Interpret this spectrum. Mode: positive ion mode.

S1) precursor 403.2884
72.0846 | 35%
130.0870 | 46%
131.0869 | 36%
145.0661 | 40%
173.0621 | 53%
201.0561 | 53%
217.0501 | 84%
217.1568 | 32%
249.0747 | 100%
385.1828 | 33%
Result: Small ions: 130.0870 C6H12NO2+. No confident formula. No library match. Retention time: 12.2 min.

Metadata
Source given for the study: vinegar
Acquired on: Agilent 5977B,  TripleTOF5600
Material: commercial vinegar
Data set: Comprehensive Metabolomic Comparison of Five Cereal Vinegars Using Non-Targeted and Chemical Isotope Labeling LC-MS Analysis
